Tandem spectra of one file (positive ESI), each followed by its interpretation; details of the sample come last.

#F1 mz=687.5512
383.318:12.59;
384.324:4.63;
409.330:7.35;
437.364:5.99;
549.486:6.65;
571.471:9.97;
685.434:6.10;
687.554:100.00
Ion formula C41H76NaO6+; adduct and structure open. Class: Glycerolipids. Retention 12.2 min.
Peak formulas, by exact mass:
  437.364: C27H49O4+
  571.471: C35H64NaO4+
  687.554: C41H76NaO6+ (precursor)

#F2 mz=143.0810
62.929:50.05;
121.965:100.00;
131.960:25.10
Best ion formula, uncertain: C6H11N2O2+. Much of the strong signal is not assigned to this ion. Retention 13.1 min.

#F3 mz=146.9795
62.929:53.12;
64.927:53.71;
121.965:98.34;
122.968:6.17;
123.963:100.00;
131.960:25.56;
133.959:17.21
Reads as inorganic or metal-containing ion. Retention 13.1 min.

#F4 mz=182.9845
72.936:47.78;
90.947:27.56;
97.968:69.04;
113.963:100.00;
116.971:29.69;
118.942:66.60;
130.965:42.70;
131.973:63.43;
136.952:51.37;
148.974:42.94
Reads as inorganic or metal-containing ion. Retention 13.4 min.

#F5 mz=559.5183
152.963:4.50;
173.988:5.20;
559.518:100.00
Ion formula C34H68N2NaO2+; adduct and structure open. This ion alone may not settle the call. Retention 11.9 min.

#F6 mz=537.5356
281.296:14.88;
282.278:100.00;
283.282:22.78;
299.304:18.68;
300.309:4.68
[M+H]+ of C34H68N2O2; a weak lead is N-[2-(hexadecanoylamino)ethyl]hexadecanamide, CCCCCCCCCCCCCCCC(=O)NCCNC(=O)CCCCCCCCCCCCCCC or something close to it. Class: Fatty Acyls. A better scan would help confirm this. Retention 12.0 min.
Structure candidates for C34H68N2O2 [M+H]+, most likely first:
  N-[2-(hexadecanoylamino)ethyl]hexadecanamide, CCCCCCCCCCCCCCCC(=O)NCCNC(=O)CCCCCCCCCCCCCCC (67%)
  something else (33%)
Peak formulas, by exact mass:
  281.296: C18H37N2+
  282.278: C18H36NO+

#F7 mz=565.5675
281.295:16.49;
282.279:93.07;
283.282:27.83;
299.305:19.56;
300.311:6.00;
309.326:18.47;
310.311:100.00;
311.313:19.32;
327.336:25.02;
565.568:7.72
[M+H]+ of C36H72N2O2; probably N-[2-(hexadecanoylamino)ethyl]octadecanamide, CCCCCCCCCCCCCCCCCC(=O)NCCNC(=O)CCCCCCCCCCCCCCC or a near isomer. Retention 13.1 min.
Structure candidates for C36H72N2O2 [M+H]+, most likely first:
  N-[2-(hexadecanoylamino)ethyl]octadecanamide, CCCCCCCCCCCCCCCCCC(=O)NCCNC(=O)CCCCCCCCCCCCCCC (73%)
  something else (27%)
Peak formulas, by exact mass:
  281.295: C18H37N2+
  282.279: C18H36NO+
  299.305: C18H39N2O+
  309.326: C20H41N2+
  310.311: C20H40NO+
  327.336: C20H43N2O+
  565.568: C36H73N2O2+ (precursor)

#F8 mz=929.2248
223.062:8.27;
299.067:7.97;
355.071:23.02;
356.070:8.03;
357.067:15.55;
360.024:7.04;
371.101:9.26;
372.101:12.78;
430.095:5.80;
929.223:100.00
Reads as siloxane background ion. Retention 11.4 min.

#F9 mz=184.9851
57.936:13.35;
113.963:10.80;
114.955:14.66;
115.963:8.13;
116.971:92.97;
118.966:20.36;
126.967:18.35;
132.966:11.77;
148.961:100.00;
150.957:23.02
Reads as inorganic or metal-containing ion. Retention 13.2 min.

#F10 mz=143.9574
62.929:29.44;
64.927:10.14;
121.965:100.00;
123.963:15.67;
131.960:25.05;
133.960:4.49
Reads as inorganic or metal-containing ion. Retention 12.6 min.

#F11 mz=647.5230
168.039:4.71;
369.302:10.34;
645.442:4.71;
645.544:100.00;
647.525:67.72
Ion formula C38H72NaO6+; adduct and structure open. A better scan would help confirm this. Retention 11.3 min.

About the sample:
Acquired on: maXis
Sample metadata: run type: blank; method: C18 reverse phase, positive ESI, maXis Impact
Study: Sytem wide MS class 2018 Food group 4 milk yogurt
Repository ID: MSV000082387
